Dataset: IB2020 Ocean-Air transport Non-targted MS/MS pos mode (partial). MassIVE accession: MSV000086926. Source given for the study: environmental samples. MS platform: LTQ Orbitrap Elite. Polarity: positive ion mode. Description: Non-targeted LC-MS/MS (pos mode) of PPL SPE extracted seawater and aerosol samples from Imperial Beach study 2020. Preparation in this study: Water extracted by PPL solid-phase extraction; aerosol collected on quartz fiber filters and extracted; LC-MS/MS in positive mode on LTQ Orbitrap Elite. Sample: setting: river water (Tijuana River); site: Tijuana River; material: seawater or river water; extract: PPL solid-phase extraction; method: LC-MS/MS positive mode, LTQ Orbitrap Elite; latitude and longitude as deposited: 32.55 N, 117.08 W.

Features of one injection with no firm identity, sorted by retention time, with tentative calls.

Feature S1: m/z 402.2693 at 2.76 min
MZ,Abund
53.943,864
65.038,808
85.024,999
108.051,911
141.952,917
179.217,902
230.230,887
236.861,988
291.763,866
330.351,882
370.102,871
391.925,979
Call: Tentative composition C17H40NO9+. This scan alone may not settle the call.

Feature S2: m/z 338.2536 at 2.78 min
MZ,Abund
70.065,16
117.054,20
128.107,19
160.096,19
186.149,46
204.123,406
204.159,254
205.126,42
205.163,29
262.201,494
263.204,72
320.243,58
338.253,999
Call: C16H36NO6+; most likely C16H35NO6 as [M+H]+. No structure assigned.
Peak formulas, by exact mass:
- 338.253: C16H36NO6+ precursor
- 262.201: C13H28NO4+ (C3H8O2 lost)
- 204.159: C10H22NO3+ (C6H14O3 lost)

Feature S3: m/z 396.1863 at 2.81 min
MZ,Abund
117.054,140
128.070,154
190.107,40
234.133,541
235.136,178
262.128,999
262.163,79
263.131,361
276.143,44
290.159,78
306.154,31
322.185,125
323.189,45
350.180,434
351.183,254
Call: C16H30NO10+; most likely C16H29NO10 as [M+H]+. No structure assigned.
Structure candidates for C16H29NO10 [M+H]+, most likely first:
- COC(=O)COCCOCCN(CCOCCOCC(=O)OC)CC(=O)O (in silico), p=0.12
- something else, p=0.88
Peak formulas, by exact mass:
- 350.180: C15H28NO8+ (CH2O2 lost)
- 322.185: C14H28NO7+ (C2H2O3 lost)
- 290.159: C13H24NO6+ (C3H6O4 lost)
- 276.143: C12H22NO6+ (C4H8O4 lost)
- 262.163: C12H24NO5+ (C4H6O5 lost)
- 262.128: C11H20NO6+ (C5H10O4 lost)
- 234.133: C10H20NO5+ (C6H10O5 lost)
- 190.107: C8H16NO4+
- 128.070: C6H10NO2+
- 117.054: C5H9O3+

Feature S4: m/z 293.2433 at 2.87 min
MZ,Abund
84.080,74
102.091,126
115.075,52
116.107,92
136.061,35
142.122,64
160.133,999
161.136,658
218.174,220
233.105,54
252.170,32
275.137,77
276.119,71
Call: [M+H]+ of C14H32N2O4; probably Edetol, CC(O)CN(CCN(CC(C)O)CC(C)O)CC(C)O or a near isomer. Class: Organonitrogen compounds.
Structure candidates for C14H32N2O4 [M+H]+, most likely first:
- Edetol, CC(O)CN(CCN(CC(C)O)CC(C)O)CC(C)O, p=0.49
- something else, p=0.51
Peak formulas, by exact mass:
- 218.174: C11H24NO3+ (C3H9NO lost)
- 160.133: C8H18NO2+ (C6H15NO2 lost)
- 142.122: C8H16NO+ (C6H17NO3 lost)
- 116.107: C6H14NO+ (C8H19NO3 lost)
- 115.075: C6H11O2+ (C8H22N2O2 lost)
- 102.091: C5H12NO+ (C9H21NO3 lost)
- 84.080: C5H10N+

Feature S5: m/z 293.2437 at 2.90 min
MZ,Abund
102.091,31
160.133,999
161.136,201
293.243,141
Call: Tentatively Edetol, CC(O)CN(CCN(CC(C)O)CC(C)O)CC(C)O (C14H32N2O4, [M+H]+).
Structure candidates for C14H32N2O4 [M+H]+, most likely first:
- Edetol, CC(O)CN(CCN(CC(C)O)CC(C)O)CC(C)O, p=0.53
- something else, p=0.47
Peak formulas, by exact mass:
- 293.243: C14H33N2O4+ precursor
- 160.133: C8H18NO2+ (C6H15NO2 lost)

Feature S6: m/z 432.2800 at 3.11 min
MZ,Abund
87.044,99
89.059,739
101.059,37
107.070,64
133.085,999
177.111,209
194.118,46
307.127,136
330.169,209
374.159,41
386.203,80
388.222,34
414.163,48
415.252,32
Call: [M+NH4]+ of C18H38O10, probably Nonaethylene glycol, OCCOCCOCCOCCOCCOCCOCCOCCOCCO.
Structure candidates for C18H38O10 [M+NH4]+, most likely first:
- Nonaethylene glycol, OCCOCCOCCOCCOCCOCCOCCOCCOCCO, p=0.84
- something else, p=0.16
Peak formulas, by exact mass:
- 194.118: C11H16NO2+
- 177.111: C8H17O4+
- 133.085: C6H13O3+
- 107.070: C4H11O3+
- 89.059: C4H9O2+
- 87.044: C4H7O2+

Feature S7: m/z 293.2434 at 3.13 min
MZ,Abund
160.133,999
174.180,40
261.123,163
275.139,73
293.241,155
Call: [M+H]+ of C14H32N2O4, probably Edetol, CC(O)CN(CCN(CC(C)O)CC(C)O)CC(C)O. Class: Organonitrogen compounds. This scan alone may not settle the call.
Structure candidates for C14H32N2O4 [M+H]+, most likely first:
- Edetol, CC(O)CN(CCN(CC(C)O)CC(C)O)CC(C)O, p=0.88
- something else, p=0.12
Peak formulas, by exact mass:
- 293.241: C14H33N2O4+ precursor
- 160.133: C8H18NO2+ (C6H15NO2 lost)

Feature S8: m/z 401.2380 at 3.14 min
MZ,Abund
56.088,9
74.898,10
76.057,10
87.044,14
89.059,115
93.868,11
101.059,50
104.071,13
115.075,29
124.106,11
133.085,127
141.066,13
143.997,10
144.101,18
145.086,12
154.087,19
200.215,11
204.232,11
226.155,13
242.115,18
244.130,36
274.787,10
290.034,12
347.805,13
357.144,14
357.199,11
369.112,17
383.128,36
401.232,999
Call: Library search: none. No formula scored well. Small ions: 144.101 C7H14NO2+, 133.085 C6H13O3+, 101.059 C5H9O2+, 89.059 C4H9O2+, 87.044 C4H7O2+. Commonly read as 133.085 (polyethylene glycol unit), 89.059 (polyethylene glycol unit), though other structures fit.

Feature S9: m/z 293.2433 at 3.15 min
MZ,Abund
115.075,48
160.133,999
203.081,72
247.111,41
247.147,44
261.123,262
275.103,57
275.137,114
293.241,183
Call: Tentatively Edetol, CC(O)CN(CCN(CC(C)O)CC(C)O)CC(C)O or a related isomer (C14H32N2O4, [M+H]+).
Structure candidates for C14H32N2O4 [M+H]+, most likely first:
- Edetol, CC(O)CN(CCN(CC(C)O)CC(C)O)CC(C)O, p=0.35
- something else, p=0.65
Peak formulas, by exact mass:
- 293.241: C14H33N2O4+ precursor
- 160.133: C8H18NO2+ (C6H15NO2 lost)
- 115.075: C6H11O2+ (C8H22N2O2 lost)

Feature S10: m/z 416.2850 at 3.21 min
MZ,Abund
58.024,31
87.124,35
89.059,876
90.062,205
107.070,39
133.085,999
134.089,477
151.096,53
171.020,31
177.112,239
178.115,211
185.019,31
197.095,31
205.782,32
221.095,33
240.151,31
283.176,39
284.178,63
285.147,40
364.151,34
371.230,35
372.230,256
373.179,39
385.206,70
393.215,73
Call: C18H42NO9+; most likely C18H38O9 as [M+NH4]+. No structure assigned.
Structure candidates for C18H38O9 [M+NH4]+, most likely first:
- 3,6,9,12,15,18,21,24-octaoxahexacosan-1-ol, CCOCCOCCOCCOCCOCCOCCOCCOCCO, p=0.48
- OCCOCCOCCOCCCCOCCOCCOCCOCCO, p=0.06
- something else, p=0.46
Peak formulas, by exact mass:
- 177.112: C8H17O4+
- 151.096: C6H15O4+
- 133.085: C6H13O3+
- 89.059: C4H9O2+

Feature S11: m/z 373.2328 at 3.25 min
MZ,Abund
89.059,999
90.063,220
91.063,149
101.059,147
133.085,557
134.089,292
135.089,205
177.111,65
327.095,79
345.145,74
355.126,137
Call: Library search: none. Tentative formulas, best first: C18H33N2O6+ (score 0.22, explains 54%). Small ions: 133.085 C6H13O3+, 101.059 C5H9O2+, 89.059 C4H9O2+. Commonly read as 133.085 (polyethylene glycol unit), 89.059 (polyethylene glycol unit), though other structures fit.

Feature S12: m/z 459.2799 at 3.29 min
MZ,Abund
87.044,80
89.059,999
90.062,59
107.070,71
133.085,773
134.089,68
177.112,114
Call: Tentatively decaethylene glycol, OCCOCCOCCOCCOCCOCCOCCOCCOCCOCCO (C20H42O11, [M+H]+).
Structure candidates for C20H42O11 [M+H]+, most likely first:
- decaethylene glycol, OCCOCCOCCOCCOCCOCCOCCOCCOCCOCCO, p=0.70
- something else, p=0.30
Peak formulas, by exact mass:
- 177.112: C8H17O4+
- 133.085: C6H13O3+
- 107.070: C4H11O3+
- 89.059: C4H9O2+
- 87.044: C4H7O2+

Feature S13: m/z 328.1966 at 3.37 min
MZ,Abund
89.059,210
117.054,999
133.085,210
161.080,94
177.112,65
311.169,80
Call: [M+NH4]+ of C13H26O8, probably COC(=O)COCCOCCOCCOCCOCCO.
Structure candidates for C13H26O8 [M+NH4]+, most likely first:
- COC(=O)COCCOCCOCCOCCOCCO, p=0.73
- something else, p=0.27
Peak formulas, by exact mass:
- 311.169: C13H27O8+ (NH3 lost)
- 177.112: C8H17O4+ (C5H13NO4 lost)
- 161.080: C7H13O4+ (C6H17NO4 lost)
- 133.085: C6H13O3+ (C7H17NO5 lost)
- 117.054: C5H9O3+
- 89.059: C4H9O2+

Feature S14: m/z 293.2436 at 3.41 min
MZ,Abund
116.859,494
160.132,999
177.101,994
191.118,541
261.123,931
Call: [M+H]+ of C14H32N2O4, probably Edetol, CC(O)CN(CCN(CC(C)O)CC(C)O)CC(C)O.

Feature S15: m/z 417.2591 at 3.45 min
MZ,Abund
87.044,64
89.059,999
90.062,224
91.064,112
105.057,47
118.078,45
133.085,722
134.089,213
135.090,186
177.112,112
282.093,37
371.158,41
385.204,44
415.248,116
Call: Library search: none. Tentative formulas, best first: C20H37N2O7+ (score 0.19, explains 48%). Small ions: 133.085 C6H13O3+, 89.059 C4H9O2+, 87.044 C4H7O2+. Commonly read as 133.085 (polyethylene glycol unit), 89.059 (polyethylene glycol unit), though other structures fit.

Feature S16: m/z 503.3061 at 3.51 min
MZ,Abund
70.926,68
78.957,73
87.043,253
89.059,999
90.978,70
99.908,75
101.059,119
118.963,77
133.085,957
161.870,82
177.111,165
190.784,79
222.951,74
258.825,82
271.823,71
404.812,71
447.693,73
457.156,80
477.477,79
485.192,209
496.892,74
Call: [M+H]+ of C22H46O12, probably undecaethylene glycol, OCCOCCOCCOCCOCCOCCOCCOCCOCCOCCOCCO. This scan alone may not settle the call.
Structure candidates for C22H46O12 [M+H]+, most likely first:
- undecaethylene glycol, OCCOCCOCCOCCOCCOCCOCCOCCOCCOCCOCCO, p=0.90
- something else, p=0.10
Peak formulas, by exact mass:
- 177.111: C8H17O4+
- 133.085: C6H13O3+
- 101.059: C5H9O2+
- 89.059: C4H9O2+
- 87.043: C4H7O2+
